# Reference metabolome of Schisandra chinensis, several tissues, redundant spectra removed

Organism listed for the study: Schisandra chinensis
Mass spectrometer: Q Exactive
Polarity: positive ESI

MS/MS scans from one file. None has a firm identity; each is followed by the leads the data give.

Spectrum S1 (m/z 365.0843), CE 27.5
85.0289;2,105.0702;2,185.0421;72 C6H10NaO5+,186.0567;2,203.0315;21 C9H8NaO4+,204.0659;3,365.0839;100 precursor
Interpretation: C15H18NaO9+; most likely C15H18O9 as [M+Na]+. No structure assigned. Confidence 0.83.
Ranked candidates for C15H18O9 [M+Na]+: Caffeic acid 3-glucoside, O=C(O)C=Cc1ccc(O)c(OC2OC(CO)C(O)C(O)C2O)c1, p=0.07; Glucocaffeic acid, O=C(O)C=Cc1ccc(OC2OC(CO)C(O)C(O)C2O)c(O)c1, p=0.04; none of these, p=0.89

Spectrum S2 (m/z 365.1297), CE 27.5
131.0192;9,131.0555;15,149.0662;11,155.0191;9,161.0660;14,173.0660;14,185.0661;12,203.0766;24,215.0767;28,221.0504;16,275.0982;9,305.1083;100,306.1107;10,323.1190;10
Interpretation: Mass differences fit C2H2O to 323.1190, C2H4O2 to 305.1083, C6H10O5 to 203.0766, C6H12O6 to 185.0661. No confident formula. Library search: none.

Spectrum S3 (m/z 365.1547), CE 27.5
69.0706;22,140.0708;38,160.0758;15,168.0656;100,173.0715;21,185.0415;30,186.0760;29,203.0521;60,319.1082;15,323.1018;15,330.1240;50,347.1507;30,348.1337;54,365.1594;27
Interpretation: Small ions: 168.0656 C8H10NO3+, 140.0708 C7H10NO2+. No confident formula. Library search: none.

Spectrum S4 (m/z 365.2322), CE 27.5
81.0705;54 C6H9+,85.0291;47 C4H5O2+,91.0547;52 C7H7+,93.0703;50 C7H9+,95.0860;73 C7H11+,105.0703;64 C8H9+,107.0860;47 C8H11+,119.0858;62 C9H11+,131.0856;47 C10H11+,133.1011;52 C10H13+,145.1012;67 C11H13+,159.1169;62 C12H15+,303.1786;77,365.2337;100 precursor
Interpretation: The ion is C21H33O5+. Confidence 1.00.

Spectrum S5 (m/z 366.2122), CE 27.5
85.0292;12 C4H5O2+,100.0220;23,105.0702;40 C8H9+,107.0861;20 C8H11+,116.0167;23,123.1171;27 C9H15+,133.1012;100 C10H13+,147.0919;16,151.1120;15 C10H15O+,186.0916;18 C12H12NO+,203.0487;24,204.1021;23,271.1074;12,281.1502;15
Interpretation: Tentative composition C16H32NO8+. Confidence 0.84.
Ranked candidates for C16H28O8 [M+NH4]+: CC(=CCC(O)C=CC(C)OC1OC(CO)C(O)C(O)C1O)CO, p=0.18; CC(=CCC(O)C(C)=CCOC1OC(CO)C(O)C(O)C1O)CO, p=0.06; C=CC1(C)CCC(OC2OC(CO)C(O)C(O)C2O)(C(C)(C)O)O1, p=0.05; none of these, p=0.71

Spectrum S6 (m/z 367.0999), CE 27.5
203.0526;100 C6H12NaO6+,204.0562;2,367.0999;32 precursor
Interpretation: Tentative composition C15H20NaO9+. Confidence 0.52.
Ranked candidates for C15H20O9 [M+Na]+: CC1=CC(=O)C2(O)C=COC(OC3OC(CO)C(O)C(O)C3O)C12, p=0.14; none of these, p=0.86

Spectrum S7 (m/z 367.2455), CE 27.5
67.0551;3 C5H7+,79.0550;2 C6H7+,81.0704;3 C6H9+,91.0549;3 C7H7+,93.0703;3 C7H9+,95.0496;2 C6H7O+,95.0860;4 C7H11+,105.0701;3 C8H9+,107.0490;2 C7H7O+,107.0860;4 C8H11+,119.0859;3 C9H11+,275.1997;2,293.2117;2 C18H29O3+ (loss of CH7NaO2),367.2458;100 precursor
Interpretation: Tentative composition C19H36NaO5+. Confidence 0.69.

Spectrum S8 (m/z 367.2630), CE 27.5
81.0705;27 C6H9+,91.0547;28 C7H7+,93.0704;39 C7H9+,95.0861;28 C7H11+,105.0703;45 C8H9+,107.0859;31 C8H11+,109.1015;24 C8H13+,119.0858;44 C9H11+,121.1015;25 C9H13+,131.0856;30 C10H11+,133.1013;27 C10H13+,145.1012;30 C11H13+,157.1013;24 C12H13+,336.1310;100
Interpretation: The ion is C25H35O2+. Likely class: Prenol lipids. Confidence 0.99.
Ranked candidates: CC(C=O)=CC=CC=C(C)C=CC=C(C)C=CC1C(C)=CC(O)CC1(C)C as [M+H]+, p=0.19; CC(C=O)=CC=CC=C(C)C=CC=C(C)C=CC1(O)C(C)(C)CCCC1(C)O as [M+H-H2O]+, p=0.08; none of these, p=0.73

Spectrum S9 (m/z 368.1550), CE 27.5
69.0343;36 C4H5O+,85.0290;14 C4H5O2+,101.0602;98 C5H9O2+,102.0637;4,111.0443;22 C6H7O2+,143.0703;100 C7H11O3+,145.0285;4 C9H5O2+,167.0703;7 C9H11O3+,171.0657;8 C8H11O4+,177.0546;8 C10H9O3+,189.0760;18 C8H13O5+,194.0938;6,206.0789;52,206.1542;6
Interpretation: Tentative composition C14H26NO10+. Confidence 0.51.

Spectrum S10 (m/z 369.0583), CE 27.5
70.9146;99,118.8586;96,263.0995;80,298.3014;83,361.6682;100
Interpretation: Likely inorganic or metal-containing ion. Confidence 0.65.

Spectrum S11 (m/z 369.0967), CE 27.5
189.0183;17,195.0808;20 C14H11O+,217.0132;23,223.0751;20 C15H11O2+,227.0703;16 C14H11O3+,243.0652;18 C14H11O4+,251.0702;26 C16H11O3+,263.0701;18 C17H11O3+,265.0851;15,266.0574;23 C16H10O4+•,281.0803;93,309.0756;100 C18H13O5+ (loss of C2H4O2),337.0706;80 C19H13O6+ (loss of CH4O),369.0958;25 precursor
Interpretation: C20H17O7+; most likely C20H16O7 as [M+H]+. No structure assigned. Confidence 0.82.

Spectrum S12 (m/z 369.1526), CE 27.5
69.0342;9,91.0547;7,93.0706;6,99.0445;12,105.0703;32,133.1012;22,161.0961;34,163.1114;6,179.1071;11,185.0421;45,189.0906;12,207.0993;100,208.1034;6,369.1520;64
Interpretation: Mass differences fit C6H10O5 to 207.0993, C6H12O6 to 189.0906. Small ions: 161.0961 C11H13O+, 133.1012 C10H13+, 105.0703 C8H9+, 99.0445 C5H7O2+, 91.0547 C7H7+. Candidate ion formulas, none certain: C16H26NaO8+ 0.09. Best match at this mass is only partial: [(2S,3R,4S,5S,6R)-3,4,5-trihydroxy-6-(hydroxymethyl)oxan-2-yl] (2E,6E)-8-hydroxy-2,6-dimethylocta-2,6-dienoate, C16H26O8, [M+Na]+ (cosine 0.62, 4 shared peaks).

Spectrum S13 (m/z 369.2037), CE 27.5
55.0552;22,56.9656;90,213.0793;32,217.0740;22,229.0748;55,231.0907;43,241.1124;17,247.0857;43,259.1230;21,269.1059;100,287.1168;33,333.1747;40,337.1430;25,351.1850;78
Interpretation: Likely metal adduct ion. Confidence 0.53.

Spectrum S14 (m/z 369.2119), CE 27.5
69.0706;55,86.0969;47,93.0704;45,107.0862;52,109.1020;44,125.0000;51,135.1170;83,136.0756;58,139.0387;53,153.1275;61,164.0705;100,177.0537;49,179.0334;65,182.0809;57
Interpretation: Small ions: 153.1275 C10H17O+, 139.0387 C7H7O3+, 136.0756 C8H10NO+, 135.1170 C10H15+, 107.0862 C8H11+, 93.0704 C7H9+, 86.0969 C5H12N+. No confident formula. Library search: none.

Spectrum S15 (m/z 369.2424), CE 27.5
91.0547;14 C7H7+,93.0704;19 C7H9+,95.0860;27 C7H11+,105.0703;21 C8H9+,107.0859;15 C8H11+,119.0857;20 C9H11+,143.0856;15 C11H11+,145.1012;19 C11H13+,175.1120;22 C12H15O+,207.1014;19 C12H15O3+,211.1480;18 C16H19+,229.1587;26 C16H21O+,351.2293;32,369.2422;100 precursor
Interpretation: The ion is C24H33O3+. Confidence 1.00.

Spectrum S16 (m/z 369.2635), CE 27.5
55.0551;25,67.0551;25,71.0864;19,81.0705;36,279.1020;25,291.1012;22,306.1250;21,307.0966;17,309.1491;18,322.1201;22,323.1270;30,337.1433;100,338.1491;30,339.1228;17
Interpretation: Tentative composition C21H37O5+. Much of the strong signal is not assigned to this ion.

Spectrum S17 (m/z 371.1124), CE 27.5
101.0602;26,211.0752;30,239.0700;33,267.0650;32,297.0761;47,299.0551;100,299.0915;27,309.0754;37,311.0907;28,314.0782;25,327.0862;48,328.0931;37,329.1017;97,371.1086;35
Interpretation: Mass differences fit C2H2O to 329.1017, C2H4O2 to 311.0907, C5H8O4 to 239.0700. Small ions: 101.0602 C5H9O2+. No confident formula. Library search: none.

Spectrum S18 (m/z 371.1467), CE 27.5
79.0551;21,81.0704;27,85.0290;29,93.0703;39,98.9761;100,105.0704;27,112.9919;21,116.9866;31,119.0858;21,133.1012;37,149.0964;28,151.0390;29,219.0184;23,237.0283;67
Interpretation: Small ions: 149.0964 C10H13O+, 133.1012 C10H13+, 119.0858 C9H11+, 105.0704 C8H9+, 93.0703 C7H9+, 85.0290 C4H5O2+, 81.0704 C6H9+. No confident formula. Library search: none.

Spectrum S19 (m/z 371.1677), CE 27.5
69.0232;4,191.1048;1 C10H16NaO2+,203.0526;2 C6H12NaO6+,209.0787;2 C9H14NaO4+,209.1146;3 C10H18NaO3+,255.3223;1,341.1573;1 C15H26NaO7+ (loss of CH2O),353.1397;1,371.1675;100 precursor
Interpretation: The ion is C16H28NaO8+. Confidence 0.98.

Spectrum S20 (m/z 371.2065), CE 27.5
69.0343;41 C4H5O+,69.0706;37 C5H9+,81.0706;98 C6H9+,83.0862;50 C6H11+,85.0291;38 C4H5O2+,93.0704;43 C7H9+,107.0859;42 C8H11+,109.0652;52 C7H9O+,109.1015;38 C8H13+,121.1018;40 C9H13+,149.1328;52 C11H17+,167.1435;55 C11H19O+,203.0526;100,209.1535;38 C13H21O2+
Interpretation: The ion is C19H31O7+. Confidence 1.00.

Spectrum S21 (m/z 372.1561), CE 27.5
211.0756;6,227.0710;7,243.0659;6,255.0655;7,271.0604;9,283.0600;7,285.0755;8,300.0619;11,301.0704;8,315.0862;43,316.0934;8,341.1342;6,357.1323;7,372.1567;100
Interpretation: Mass differences fit C4H8 to 316.0934. Candidate ion formulas, none certain: C19H22N3O5+ 0.09. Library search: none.

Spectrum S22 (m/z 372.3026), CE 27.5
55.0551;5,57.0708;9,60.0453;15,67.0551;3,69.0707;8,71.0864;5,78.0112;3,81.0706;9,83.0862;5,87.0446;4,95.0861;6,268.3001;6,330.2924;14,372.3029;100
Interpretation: Mass differences fit C2H2O to 330.2924. Small ions: 95.0861 C7H11+, 87.0446 C4H7O2+. No confident formula. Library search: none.

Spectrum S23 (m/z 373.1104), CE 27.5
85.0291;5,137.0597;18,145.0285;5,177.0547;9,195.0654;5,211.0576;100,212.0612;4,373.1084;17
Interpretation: Mass differences fit C6H10O5 to 211.0576. Candidate ion formulas, none certain: C20H21O5S+ 0.55; C14H22NaO10+ 0.44. Under C20H21O5S+: fragments: 211.0576 C14H11S+, 195.0654 C10H11O4+, 177.0547 C10H9O3+, 145.0285 C9H5O2+, 137.0597 C8H9O2+, 85.0291 C4H5O2+. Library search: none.

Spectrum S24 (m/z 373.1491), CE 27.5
57.0344;4 C3H5O+,69.0343;4,85.0291;13 C4H5O2+,94.0419;4,97.0289;3,103.0391;2,109.0289;2,122.0364;9,127.0390;4 C6H7O3+,137.0598;100 C8H9O2+,138.0632;3,145.0498;3,203.0522;2,373.1515;3 precursor
Interpretation: C17H25O9+; most likely C17H24O9 as [M+H]+. No structure assigned. Confidence 0.82.

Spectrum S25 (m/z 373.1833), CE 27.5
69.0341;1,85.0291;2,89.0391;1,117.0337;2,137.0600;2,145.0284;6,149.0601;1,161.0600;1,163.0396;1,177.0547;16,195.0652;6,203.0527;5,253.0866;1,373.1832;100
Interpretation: Small ions: 137.0600 C8H9O2+, 89.0391 C7H5+, 85.0291 C4H5O2+. Candidate ion formulas, none certain: C16H30NaO8+ 0.33. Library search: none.

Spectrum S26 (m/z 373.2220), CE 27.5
72.0815;18,81.0706;16 C6H9+,85.0290;13 C4H5O2+,95.0861;18 C7H11+,105.0703;16 C8H9+,107.0859;14 C8H11+,119.0858;59 C9H11+,133.1013;80 C10H13+,135.1169;23 C10H15+,175.1482;100 C13H19+,193.1586;16 C13H21O+,210.1490;12,211.1692;10 C13H23O2+,220.1688;14
Interpretation: C19H33O7+; most likely C19H32O7 as [M+H]+. No structure assigned. Confidence 0.87.

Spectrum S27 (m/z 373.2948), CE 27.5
67.0551;20 C5H7+,69.0707;30 C5H9+,81.0706;100 C6H9+,93.0704;24 C7H9+,95.0861;43 C7H11+,105.0702;20 C8H9+,107.0860;23 C8H11+,109.1016;19 C8H13+,137.1325;29 C10H17+,147.1169;24 C11H15+,193.1225;24 C12H17O2+,195.0656;29,219.0656;23,319.2635;24 C21H35O2+ (loss of 3 H2O)
Interpretation: C21H41O5+; most likely C21H40O5 as [M+H]+. No structure assigned. Confidence 0.90.

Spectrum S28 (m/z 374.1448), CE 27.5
61.0291;2,69.0343;5 C4H5O+,85.0290;15 C4H5O2+,89.0392;6 C7H5+,97.0289;6 C5H5O2+,117.0338;18 C8H5O+,127.0390;3,145.0285;45 C9H5O2+,145.0493;4 C6H9O4+,149.0599;8 C9H9O2+,163.0393;4,177.0547;100 C10H9O3+,178.0584;5,195.0654;42 C10H11O4+
Interpretation: Tentatively COc1cc(C=CC(=O)O)ccc1OC1OC(CO)C(O)C(O)C1O or a related isomer (C16H20O9, [M+NH4]+). Likely class: Organooxygen compounds. Confidence 0.61.
Ranked candidates for C16H20O9 [M+NH4]+: COc1cc(C=CC(=O)O)ccc1OC1OC(CO)C(O)C(O)C1O, p=0.61; Feruloyl Hexoside, COc1cc(C=CC(=O)OC2OC(CO)C(O)C(O)C2O)ccc1O, p=0.12; none of these, p=0.27

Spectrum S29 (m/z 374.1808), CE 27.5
85.0291;6 C4H5O2+,97.0290;2,137.0598;100 C8H9O2+,138.0631;3,195.1016;3
Interpretation: Tentatively Zingerone I(2)-glucopyranoside, COc1cc(CCC(C)=O)ccc1OC1OC(CO)C(O)C(O)C1O or a related isomer (C17H24O8, [M+NH4]+). Likely class: Organooxygen compounds. Confidence 0.68.
Ranked candidates for C17H24O8 [M+NH4]+: Zingerone I(2)-glucopyranoside, COc1cc(CCC(C)=O)ccc1OC1OC(CO)C(O)C(O)C1O, p=0.68; none of these, p=0.32
